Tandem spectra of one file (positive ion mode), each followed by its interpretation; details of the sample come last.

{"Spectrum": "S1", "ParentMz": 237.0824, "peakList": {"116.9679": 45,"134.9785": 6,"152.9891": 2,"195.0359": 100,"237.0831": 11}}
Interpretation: Probably not a sample metabolite as such: calcium adduct ion, CaC8H21O3S+. Observed at 61.2 min.

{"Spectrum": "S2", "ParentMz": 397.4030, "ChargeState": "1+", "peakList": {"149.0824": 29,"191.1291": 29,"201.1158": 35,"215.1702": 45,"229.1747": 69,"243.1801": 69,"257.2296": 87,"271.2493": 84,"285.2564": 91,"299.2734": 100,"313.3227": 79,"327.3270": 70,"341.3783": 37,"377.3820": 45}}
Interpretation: C26H53O2+; most likely C26H52O2 as [M+H]+. No structure assigned. Much of the strong signal is not assigned to this ion. Observed at 61.2 min.

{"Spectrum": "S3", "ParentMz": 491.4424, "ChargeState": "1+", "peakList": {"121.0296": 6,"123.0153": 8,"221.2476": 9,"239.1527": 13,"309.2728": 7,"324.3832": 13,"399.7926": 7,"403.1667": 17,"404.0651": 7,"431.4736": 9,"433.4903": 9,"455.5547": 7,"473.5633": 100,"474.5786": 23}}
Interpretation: Tentative composition C30H60NaO3+. This ion alone may not settle the call. Much of the strong signal is not assigned to this ion. Observed at 61.3 min.

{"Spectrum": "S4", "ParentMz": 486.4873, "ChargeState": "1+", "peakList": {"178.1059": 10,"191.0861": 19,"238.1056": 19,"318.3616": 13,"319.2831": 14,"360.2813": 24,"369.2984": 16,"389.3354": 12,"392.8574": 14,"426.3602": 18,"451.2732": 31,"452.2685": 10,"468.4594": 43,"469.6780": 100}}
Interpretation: Tentative composition C30H64NO3+. Much of the strong signal is not assigned to this ion. Observed at 61.3 min.

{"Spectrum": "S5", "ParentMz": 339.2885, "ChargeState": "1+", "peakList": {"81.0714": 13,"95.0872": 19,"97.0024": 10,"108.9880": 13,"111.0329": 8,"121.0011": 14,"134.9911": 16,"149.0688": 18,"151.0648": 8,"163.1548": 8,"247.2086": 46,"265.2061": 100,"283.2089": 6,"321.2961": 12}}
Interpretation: Ion formula C21H39O3+; adduct and structure open. A better scan would help confirm this. Much of the strong signal is not assigned to this ion. Observed at 61.3 min.

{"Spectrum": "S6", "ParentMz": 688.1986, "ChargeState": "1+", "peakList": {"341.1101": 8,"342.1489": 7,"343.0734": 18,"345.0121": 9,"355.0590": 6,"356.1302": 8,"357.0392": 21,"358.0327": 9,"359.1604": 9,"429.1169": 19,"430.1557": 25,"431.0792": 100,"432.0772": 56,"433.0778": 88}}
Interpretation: Ranked ion formulas (unconfirmed): C34H35NNaO13+ (score 0.15, explains 95%). Observed at 61.3 min.

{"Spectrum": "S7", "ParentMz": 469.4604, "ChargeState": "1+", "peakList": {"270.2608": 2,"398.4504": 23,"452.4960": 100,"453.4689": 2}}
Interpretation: Tentative composition C30H61O3+. A better scan would help confirm this. Much of the strong signal is not assigned to this ion. Observed at 61.3 min.

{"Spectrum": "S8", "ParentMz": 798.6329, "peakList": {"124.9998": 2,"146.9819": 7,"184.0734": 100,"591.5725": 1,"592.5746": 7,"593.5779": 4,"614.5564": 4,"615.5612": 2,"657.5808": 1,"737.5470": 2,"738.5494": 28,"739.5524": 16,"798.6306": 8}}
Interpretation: A weak lead: PC O-38:3, C46H88NO7P, [M+H]+. A better scan would help confirm this. Observed at 61.4 min.
Fragment ions: 184.0734 C5H15NO4P+ | 798.6306 C46H89NO7P+ (precursor)

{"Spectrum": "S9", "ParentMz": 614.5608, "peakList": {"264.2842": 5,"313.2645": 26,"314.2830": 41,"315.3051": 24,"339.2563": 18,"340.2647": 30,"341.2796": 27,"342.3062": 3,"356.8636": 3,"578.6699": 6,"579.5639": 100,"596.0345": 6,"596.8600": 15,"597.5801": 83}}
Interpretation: Tentative composition C37H74NO5+. The selected precursor is its M+2 isotope peak. Observed at 61.4 min.

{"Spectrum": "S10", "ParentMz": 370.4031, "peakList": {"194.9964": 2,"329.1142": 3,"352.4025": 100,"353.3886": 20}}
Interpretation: Ion formula C24H52NO+; adduct and structure open. A better scan would help confirm this. Much of the strong signal is not assigned to this ion. Observed at 61.5 min.

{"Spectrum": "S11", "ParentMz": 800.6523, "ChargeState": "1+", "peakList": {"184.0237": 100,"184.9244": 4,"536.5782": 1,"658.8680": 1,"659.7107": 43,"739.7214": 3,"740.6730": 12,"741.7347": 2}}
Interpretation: Tentative composition C46H91NO7P+. A better scan would help confirm this. Observed at 61.5 min.

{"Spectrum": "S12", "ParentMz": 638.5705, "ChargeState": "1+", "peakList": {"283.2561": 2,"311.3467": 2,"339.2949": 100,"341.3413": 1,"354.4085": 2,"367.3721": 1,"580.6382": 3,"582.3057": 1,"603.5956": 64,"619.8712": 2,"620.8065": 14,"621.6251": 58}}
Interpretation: Ion formula C39H76NO5+; adduct and structure open. A better scan would help confirm this. Much of the strong signal is not assigned to this ion. Observed at 61.5 min.

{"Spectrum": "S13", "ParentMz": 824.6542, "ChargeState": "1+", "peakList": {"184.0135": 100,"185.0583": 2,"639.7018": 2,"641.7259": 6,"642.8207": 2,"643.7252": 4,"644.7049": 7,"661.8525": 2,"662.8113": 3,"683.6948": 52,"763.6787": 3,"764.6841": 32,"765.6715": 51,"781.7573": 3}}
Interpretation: Probably PC O-40:4, C48H90NO7P, as [M+H]+. A better scan would help confirm this. Observed at 61.5 min.
Fragment ions: 644.7049 C45H90N+ | 683.6948 C47H89NO+•

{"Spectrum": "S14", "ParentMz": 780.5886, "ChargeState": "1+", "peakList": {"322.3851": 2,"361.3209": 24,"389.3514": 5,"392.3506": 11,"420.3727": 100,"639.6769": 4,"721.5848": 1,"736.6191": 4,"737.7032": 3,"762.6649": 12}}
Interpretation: Ion formula C45H83NO7P+; adduct and structure open. Likely class: Glycerophospholipids. A better scan would help confirm this. Observed at 61.6 min.
Fragment ions: 392.3506 C25H46NO2+

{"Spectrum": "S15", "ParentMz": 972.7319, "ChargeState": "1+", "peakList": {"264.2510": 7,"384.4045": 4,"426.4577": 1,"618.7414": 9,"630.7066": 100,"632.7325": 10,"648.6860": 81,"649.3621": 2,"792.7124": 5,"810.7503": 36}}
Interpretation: Ion formula C54H102NO13+; adduct and structure open. A better scan would help confirm this. Observed at 61.6 min.

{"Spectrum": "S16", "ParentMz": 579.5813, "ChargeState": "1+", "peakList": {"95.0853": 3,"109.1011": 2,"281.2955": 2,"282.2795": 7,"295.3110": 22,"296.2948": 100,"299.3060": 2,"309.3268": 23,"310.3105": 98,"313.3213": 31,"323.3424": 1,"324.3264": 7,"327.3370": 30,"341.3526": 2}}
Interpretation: [M+H]+ of C37H74N2O2; probably N-[2-(heptadecanoylamino)ethyl]octadecanamide, CCCCCCCCCCCCCCCCCC(=O)NCCNC(=O)CCCCCCCCCCCCCCCC or a near isomer. Observed at 61.6 min.
Fragment ions: 282.2795 C18H36NO+ | 295.3110 C19H39N2+ | 296.2948 C19H38NO+ | 309.3268 C20H41N2+ | 310.3105 C20H40NO+ | 313.3213 C19H41N2O+ | 324.3264 C21H42NO+ | 327.3370 C20H43N2O+
Candidates for C37H74N2O2 [M+H]+, with the chance of each: 0.74 N-[2-(heptadecanoylamino)ethyl]octadecanamide, CCCCCCCCCCCCCCCCCC(=O)NCCNC(=O)CCCCCCCCCCCCCCCC | 0.26 something else

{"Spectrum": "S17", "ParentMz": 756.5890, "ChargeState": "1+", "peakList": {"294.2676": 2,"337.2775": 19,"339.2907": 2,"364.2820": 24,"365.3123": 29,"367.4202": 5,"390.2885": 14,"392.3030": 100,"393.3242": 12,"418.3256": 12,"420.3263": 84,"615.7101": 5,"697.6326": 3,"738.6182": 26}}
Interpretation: Tentative composition C43H83NO7P+. Observed at 61.7 min.

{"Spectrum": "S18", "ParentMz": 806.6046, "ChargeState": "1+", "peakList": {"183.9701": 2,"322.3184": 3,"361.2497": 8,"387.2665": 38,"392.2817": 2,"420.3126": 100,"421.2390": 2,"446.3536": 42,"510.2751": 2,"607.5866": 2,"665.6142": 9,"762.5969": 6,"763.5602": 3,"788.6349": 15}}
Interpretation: Ion formula C47H85NO7P+; adduct and structure open. A better scan would help confirm this. Observed at 61.7 min.

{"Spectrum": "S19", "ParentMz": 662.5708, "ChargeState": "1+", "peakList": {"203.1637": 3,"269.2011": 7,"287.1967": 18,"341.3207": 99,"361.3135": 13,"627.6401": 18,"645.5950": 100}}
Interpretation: Tentative composition C41H76NO5+. Much of the strong signal is not assigned to this ion. Observed at 61.7 min.

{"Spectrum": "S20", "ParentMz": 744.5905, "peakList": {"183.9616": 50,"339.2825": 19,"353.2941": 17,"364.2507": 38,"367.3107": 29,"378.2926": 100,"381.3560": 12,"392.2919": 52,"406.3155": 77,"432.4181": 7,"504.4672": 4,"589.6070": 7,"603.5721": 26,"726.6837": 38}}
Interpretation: Tentative composition C42H83NO7P+. Observed at 61.7 min.

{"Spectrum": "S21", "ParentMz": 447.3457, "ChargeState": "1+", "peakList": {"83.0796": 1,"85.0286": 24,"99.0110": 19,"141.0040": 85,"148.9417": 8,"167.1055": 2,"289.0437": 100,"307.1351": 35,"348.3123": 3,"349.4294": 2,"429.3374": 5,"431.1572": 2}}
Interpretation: Tentative composition C28H47O4+. Much of the strong signal is not assigned to this ion. Observed at 61.8 min.

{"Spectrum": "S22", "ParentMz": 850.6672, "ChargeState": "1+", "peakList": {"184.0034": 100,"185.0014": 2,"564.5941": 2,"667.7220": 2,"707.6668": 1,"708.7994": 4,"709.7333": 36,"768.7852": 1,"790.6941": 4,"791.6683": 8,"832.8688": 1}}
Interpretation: C50H93NO7P+; most likely C50H92NO7P as [M+H]+. No structure assigned. A better scan would help confirm this. Observed at 61.8 min.
Fragment ions: 791.6683 C49H92O5P+ (CHNO2 lost)

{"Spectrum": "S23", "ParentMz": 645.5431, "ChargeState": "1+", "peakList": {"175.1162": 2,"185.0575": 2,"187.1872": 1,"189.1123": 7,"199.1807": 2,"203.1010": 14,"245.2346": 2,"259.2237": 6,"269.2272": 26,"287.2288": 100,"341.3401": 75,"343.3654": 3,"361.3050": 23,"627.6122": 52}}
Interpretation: Tentative composition C41H73O5+. A better scan would help confirm this. Much of the strong signal is not assigned to this ion. Observed at 61.8 min.

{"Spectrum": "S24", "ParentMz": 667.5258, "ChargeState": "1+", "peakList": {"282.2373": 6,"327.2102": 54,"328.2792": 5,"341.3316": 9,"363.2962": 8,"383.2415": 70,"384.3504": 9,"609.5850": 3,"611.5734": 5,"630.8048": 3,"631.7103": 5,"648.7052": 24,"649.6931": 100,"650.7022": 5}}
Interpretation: Ion formula C41H72NaO5+; adduct and structure open. A better scan would help confirm this. Observed at 61.8 min.

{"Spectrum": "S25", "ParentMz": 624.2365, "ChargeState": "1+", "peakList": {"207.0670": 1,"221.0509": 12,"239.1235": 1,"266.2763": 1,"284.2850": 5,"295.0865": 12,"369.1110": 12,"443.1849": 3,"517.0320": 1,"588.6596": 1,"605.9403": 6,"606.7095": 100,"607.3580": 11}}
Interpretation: Likely siloxane background ion. A better scan would help confirm this. Observed at 62.0 min.

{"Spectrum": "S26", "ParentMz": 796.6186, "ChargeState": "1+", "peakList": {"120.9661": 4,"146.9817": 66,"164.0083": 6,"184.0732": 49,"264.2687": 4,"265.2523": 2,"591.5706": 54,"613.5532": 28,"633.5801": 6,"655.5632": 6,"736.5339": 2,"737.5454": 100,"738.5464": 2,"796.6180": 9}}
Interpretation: Tentative composition C44H88NNaO7P+. Observed at 62.0 min.
Fragment ions: 146.9817 C2H5NaO4P+ | 164.0083 C2H8NNaO4P+ | 737.5454 C41H79NaO7P+ (C3H9N lost) | 796.6180 C44H88NNaO7P+ (precursor)

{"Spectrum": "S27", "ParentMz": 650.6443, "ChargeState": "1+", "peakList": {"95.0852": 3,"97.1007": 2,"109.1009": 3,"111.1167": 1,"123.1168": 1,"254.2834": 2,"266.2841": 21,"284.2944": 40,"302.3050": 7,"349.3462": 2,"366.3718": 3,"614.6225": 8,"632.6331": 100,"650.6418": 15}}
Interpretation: A weak lead: Cer 42:1;O2, C42H83NO3, [M+H]+. Observed at 62.1 min.
Fragment ions: 266.2841 C18H36N+ | 284.2944 C18H38NO+ | 302.3050 C18H40NO2+ | 614.6225 C42H80NO+ (2 H2O lost) | 632.6331 C42H82NO2+ (H2O lost) | 650.6418 C42H84NO3+ (precursor)

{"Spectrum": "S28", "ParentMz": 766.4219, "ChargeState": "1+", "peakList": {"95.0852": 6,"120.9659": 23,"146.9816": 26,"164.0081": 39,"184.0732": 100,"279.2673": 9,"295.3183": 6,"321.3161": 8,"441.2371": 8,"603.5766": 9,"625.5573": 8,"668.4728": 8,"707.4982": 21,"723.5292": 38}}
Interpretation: Fragments with one fitting formula: 95.0852 C7H11+. Observed at 62.1 min.

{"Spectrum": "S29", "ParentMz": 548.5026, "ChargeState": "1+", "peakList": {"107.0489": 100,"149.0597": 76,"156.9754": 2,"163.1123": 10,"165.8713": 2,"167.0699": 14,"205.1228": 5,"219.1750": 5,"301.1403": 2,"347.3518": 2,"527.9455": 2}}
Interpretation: [M+NH4]+ of C35H62O3; probably Irganox 1076, CCCCCCCCCCCCCCCCCCOC(=O)CCc1cc(C(C)(C)C)c(O)c(C(C)(C)C)c1 or a near isomer. Observed at 62.2 min.
Fragment ions: 107.0489 C7H7O+ | 149.0597 C9H9O2+ | 163.1123 C11H15O+ | 167.0699 C9H11O3+ | 205.1228 C13H17O2+ | 219.1750 C15H23O+
Candidates for C35H62O3 [M+NH4]+, with the chance of each: 0.82 Irganox 1076, CCCCCCCCCCCCCCCCCCOC(=O)CCc1cc(C(C)(C)C)c(O)c(C(C)(C)C)c1 | 0.18 something else

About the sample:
Sample origin: Homo sapiens
Acquired on: LTQ Orbitrap Velos
Study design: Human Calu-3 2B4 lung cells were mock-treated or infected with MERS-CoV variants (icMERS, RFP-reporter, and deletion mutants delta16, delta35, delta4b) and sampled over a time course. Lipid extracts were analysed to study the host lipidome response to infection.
Material: Calu-3 2B4 cells
Treatment: mock infection
Time: 24 hours
Method: lipidomics, positive mode
Project: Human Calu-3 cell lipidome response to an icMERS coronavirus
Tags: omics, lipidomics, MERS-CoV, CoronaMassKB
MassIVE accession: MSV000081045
